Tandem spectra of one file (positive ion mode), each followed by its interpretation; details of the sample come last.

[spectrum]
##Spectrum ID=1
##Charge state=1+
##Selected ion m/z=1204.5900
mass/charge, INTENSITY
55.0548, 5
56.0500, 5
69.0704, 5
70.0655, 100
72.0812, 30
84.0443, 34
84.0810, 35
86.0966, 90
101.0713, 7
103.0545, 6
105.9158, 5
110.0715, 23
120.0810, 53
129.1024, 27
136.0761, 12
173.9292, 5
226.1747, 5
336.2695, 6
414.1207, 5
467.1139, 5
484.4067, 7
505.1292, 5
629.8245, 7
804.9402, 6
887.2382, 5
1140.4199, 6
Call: Low-mass fragments fit 136.0761 C8H10NO+, 129.1024 C6H13N2O+, 120.0810 C8H10N+, 110.0715 C5H8N3+, 103.0545 C8H7+, 101.0713 C4H9N2O+, 86.0966 C5H12N+, 84.0810 C5H10N+, 84.0443 C4H6NO+, 72.0812 C4H10N+, 70.0655 C4H8N+. Commonly read as 120.0810 (phenylalanine immonium), 110.0715 (histidine immonium), 86.0966 (leucine or isoleucine immonium), though other structures fit. RT 4.7 min.

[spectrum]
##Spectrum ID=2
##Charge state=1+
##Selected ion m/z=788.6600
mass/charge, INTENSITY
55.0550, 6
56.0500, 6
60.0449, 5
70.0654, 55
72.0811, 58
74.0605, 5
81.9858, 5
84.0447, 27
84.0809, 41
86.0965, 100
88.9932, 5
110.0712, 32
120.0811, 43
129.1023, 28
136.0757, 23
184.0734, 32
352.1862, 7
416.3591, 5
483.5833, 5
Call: Low-mass fragments fit 136.0757 C8H10NO+, 129.1023 C6H13N2O+, 120.0811 C8H10N+, 110.0712 C5H8N3+, 86.0965 C5H12N+, 84.0809 C5H10N+, 84.0447 C4H6NO+, 74.0605 C3H8NO+, 72.0811 C4H10N+, 70.0654 C4H8N+, 56.0500 C3H6N+, 55.0550 C4H7+. Commonly read as 136.0757 (tyrosine immonium), 120.0811 (phenylalanine immonium), 110.0712 (histidine immonium), though other structures fit. RT 4.8 min.

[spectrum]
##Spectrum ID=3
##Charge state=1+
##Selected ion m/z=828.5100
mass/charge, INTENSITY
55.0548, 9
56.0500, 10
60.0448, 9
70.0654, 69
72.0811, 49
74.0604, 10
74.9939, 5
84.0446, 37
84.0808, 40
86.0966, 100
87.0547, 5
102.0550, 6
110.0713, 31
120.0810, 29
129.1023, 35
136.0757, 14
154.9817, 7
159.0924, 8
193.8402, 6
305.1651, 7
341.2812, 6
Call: Best ion formula, uncertain: C43H74NO14+. The call may need more than this one scan. RT 4.9 min.
Annotated peaks: 154.9817 C2H3O8+; 55.0548 C4H7+

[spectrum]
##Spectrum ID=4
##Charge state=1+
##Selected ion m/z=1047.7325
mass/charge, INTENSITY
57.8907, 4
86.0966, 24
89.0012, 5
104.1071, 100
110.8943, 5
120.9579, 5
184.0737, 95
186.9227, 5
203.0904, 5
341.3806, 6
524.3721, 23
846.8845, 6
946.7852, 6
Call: Probably LPC 18:0, C26H54NO7P, as [2M+H]+. This ion alone may not settle the call. RT 6.9 min.
Annotated peaks: 184.0737 C5H15NO4P+; 104.1071 C5H14NO+; 86.0966 C5H12N+

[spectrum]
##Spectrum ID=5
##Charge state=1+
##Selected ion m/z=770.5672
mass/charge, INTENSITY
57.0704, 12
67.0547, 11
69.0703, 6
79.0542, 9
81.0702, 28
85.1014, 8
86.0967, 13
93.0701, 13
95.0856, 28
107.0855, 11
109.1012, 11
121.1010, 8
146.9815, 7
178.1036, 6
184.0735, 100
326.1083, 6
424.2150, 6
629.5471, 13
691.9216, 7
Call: Best ion formula, uncertain: C43H81NO8P+. A better scan would help confirm this. RT 8.6 min.
Annotated peaks: 184.0735 C5H15NO4P+; 121.1010 C9H13+; 109.1012 C8H13+; 107.0855 C8H11+; 95.0856 C7H11+; 93.0701 C7H9+; 86.0967 C5H12N+; 85.1014 C6H13+; 81.0702 C6H9+; 79.0542 C6H7+; 69.0703 C5H9+; 67.0547 C5H7+; 57.0704 C4H9+

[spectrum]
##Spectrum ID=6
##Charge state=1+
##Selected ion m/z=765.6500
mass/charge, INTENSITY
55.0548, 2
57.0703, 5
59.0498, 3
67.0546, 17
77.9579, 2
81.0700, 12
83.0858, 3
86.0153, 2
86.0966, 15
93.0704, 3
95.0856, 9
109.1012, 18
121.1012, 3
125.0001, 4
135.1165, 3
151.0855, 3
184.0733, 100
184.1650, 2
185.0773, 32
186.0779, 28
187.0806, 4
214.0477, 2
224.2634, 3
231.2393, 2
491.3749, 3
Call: Low-mass fragments fit 109.1012 C8H13+, 95.0856 C7H11+, 86.0966 C5H12N+, 81.0700 C6H9+, 67.0546 C5H7+. RT 9.2 min.

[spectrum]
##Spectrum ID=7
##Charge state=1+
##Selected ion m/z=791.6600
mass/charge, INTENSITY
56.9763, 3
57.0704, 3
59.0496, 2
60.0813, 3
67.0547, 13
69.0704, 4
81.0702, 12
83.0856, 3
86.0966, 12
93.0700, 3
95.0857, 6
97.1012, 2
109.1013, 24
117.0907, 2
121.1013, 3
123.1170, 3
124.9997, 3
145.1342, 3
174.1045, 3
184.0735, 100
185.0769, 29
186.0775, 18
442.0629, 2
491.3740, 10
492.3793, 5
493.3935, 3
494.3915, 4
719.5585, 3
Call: Low-mass fragments fit 109.1013 C8H13+, 95.0857 C7H11+, 86.0966 C5H12N+, 81.0702 C6H9+, 67.0547 C5H7+. RT 9.3 min.

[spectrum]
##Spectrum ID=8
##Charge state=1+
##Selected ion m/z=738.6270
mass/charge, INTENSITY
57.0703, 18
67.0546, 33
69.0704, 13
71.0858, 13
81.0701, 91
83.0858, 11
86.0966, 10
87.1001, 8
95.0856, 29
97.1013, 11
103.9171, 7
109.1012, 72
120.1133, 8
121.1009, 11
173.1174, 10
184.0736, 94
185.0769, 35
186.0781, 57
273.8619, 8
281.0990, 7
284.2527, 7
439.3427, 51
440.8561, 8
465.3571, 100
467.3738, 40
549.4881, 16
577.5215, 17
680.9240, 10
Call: Low-mass fragments fit 173.1174 C9H17O3+, 121.1009 C9H13+, 120.1133 C4H14N3O+, 109.1012 C8H13+, 97.1013 C7H13+, 95.0856 C7H11+, 86.0966 C5H12N+, 83.0858 C6H11+, 81.0701 C6H9+, 71.0858 C5H11+, 69.0704 C5H9+, 67.0546 C5H7+, 57.0703 C4H9+. RT 9.4 min.

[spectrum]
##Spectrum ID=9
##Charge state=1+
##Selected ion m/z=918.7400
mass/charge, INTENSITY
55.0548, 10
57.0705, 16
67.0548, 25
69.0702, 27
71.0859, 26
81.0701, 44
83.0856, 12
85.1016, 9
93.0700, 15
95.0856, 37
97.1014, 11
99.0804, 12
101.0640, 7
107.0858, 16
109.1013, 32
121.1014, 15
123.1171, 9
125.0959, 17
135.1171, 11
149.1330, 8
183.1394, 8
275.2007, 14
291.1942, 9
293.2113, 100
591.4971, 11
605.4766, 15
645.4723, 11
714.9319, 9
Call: Best ion formula, uncertain: C55H100NO9+. RT 9.9 min.
Annotated peaks: 645.4723 C39H65O7+; 605.4766 C37H65O6+; 591.4971 C37H67O5+; 293.2113 C18H29O3+; 275.2007 C18H27O2+; 149.1330 C11H17+; 135.1171 C10H15+; 125.0959 C8H13O+; 123.1171 C9H15+; 121.1014 C9H13+; 109.1013 C8H13+; 107.0858 C8H11+; 99.0804 C6H11O+; 97.1014 C7H13+; 95.0856 C7H11+; 93.0700 C7H9+; 85.1016 C6H13+; 83.0856 C6H11+; 81.0701 C6H9+; 71.0859 C5H11+; 69.0702 C5H9+; 67.0548 C5H7+; 57.0705 C4H9+; 55.0548 C4H7+

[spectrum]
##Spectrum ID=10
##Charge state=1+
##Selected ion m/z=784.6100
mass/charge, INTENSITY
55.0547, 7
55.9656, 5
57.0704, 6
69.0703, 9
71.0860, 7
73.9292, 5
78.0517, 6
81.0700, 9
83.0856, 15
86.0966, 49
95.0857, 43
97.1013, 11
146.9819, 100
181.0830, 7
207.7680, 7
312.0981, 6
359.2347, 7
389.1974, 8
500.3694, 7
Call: Low-mass fragments fit 97.1013 C7H13+, 95.0857 C7H11+, 86.0966 C5H12N+, 83.0856 C6H11+, 81.0700 C6H9+, 71.0860 C5H11+, 69.0703 C5H9+, 57.0704 C4H9+, 55.0547 C4H7+. Commonly read as 86.0966 (leucine or isoleucine immonium), though other structures fit. RT 10.2 min.

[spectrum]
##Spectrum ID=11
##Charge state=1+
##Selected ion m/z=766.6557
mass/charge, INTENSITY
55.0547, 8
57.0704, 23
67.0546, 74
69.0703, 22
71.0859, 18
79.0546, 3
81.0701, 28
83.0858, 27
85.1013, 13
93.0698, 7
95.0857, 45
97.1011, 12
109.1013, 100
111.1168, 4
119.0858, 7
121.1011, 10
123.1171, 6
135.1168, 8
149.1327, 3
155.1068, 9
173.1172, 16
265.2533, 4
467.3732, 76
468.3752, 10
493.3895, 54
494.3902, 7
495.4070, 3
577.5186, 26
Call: Best ion formula, uncertain: C46H88NO7+. RT 10.4 min.
Annotated peaks: 577.5186 C37H69O4+; 493.3895 C30H53O5+; 467.3732 C28H51O5+; 173.1172 C9H17O3+; 155.1068 C9H15O2+; 135.1168 C10H15+; 123.1171 C9H15+; 121.1011 C9H13+; 119.0858 C9H11+; 109.1013 C8H13+; 97.1011 C7H13+; 95.0857 C7H11+; 93.0698 C7H9+; 85.1013 C6H13+; 83.0858 C6H11+; 81.0701 C6H9+; 71.0859 C5H11+; 69.0703 C5H9+; 67.0546 C5H7+; 57.0704 C4H9+; 55.0547 C4H7+

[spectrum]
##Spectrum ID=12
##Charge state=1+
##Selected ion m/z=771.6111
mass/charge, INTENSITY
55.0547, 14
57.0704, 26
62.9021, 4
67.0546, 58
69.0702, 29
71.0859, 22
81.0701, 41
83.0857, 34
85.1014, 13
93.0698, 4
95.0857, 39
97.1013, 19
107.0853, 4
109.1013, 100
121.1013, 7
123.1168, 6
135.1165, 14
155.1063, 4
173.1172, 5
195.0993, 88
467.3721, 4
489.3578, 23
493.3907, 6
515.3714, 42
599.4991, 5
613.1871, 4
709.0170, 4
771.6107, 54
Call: Best ion formula, uncertain: C46H84NaO7+. RT 10.8 min.
Annotated peaks: 771.6107 C46H84NaO7+ precursor; 599.4991 C37H68NaO4+; 515.3714 C30H52NaO5+; 493.3907 C30H53O5+; 489.3578 C30H49O5+; 195.0993 C9H16NaO3+; 173.1172 C9H17O3+; 155.1063 C9H15O2+; 135.1165 C10H15+; 123.1168 C9H15+; 121.1013 C9H13+; 109.1013 C8H13+; 97.1013 C7H13+; 95.0857 C7H11+; 93.0698 C7H9+; 85.1014 C6H13+; 83.0857 C6H11+; 81.0701 C6H9+; 71.0859 C5H11+; 69.0702 C5H9+; 67.0546 C5H7+; 57.0704 C4H9+; 55.0547 C4H7+

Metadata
Organism or sample type: Mus musculus
MS platform: Q Exactive
Preparation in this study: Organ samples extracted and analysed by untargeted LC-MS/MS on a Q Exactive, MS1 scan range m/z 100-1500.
Sex: female
Title: ABX 3D Mouse Plates 22-28
